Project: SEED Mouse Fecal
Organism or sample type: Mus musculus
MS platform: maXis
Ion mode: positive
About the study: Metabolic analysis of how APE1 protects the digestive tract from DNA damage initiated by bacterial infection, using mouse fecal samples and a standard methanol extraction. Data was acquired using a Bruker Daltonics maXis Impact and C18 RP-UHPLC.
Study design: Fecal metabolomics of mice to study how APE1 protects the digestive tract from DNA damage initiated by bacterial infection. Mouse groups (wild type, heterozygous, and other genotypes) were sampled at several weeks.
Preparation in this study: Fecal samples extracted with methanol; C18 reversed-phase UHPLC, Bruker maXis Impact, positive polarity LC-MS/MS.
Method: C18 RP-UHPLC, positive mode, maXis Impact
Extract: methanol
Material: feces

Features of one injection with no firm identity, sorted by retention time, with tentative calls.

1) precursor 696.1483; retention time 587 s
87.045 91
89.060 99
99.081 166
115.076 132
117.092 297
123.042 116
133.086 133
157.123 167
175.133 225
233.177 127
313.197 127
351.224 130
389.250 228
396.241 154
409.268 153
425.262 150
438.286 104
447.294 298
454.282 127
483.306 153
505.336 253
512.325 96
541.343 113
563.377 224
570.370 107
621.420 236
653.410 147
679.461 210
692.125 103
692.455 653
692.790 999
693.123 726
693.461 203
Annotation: By mass alone: 89.060 C4H9O2+, 87.045 C4H7O2+.

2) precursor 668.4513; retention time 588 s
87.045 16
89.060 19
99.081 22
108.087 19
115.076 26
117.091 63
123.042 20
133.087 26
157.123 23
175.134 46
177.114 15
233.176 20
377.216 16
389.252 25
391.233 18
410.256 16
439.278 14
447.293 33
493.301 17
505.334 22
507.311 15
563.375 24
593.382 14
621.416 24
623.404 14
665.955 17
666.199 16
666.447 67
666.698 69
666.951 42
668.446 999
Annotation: By mass alone: 89.060 C4H9O2+, 87.045 C4H7O2+.

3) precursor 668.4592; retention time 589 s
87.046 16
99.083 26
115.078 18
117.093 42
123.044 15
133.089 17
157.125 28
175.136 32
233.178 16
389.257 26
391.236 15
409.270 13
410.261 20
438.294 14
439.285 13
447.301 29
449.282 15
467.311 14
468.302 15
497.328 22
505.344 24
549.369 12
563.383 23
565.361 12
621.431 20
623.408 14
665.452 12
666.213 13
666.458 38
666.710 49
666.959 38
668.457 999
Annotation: By mass alone: 157.125 C9H17O2+, 115.078 C6H11O2+, 99.083 C6H11O+, 87.046 C4H7O2+.
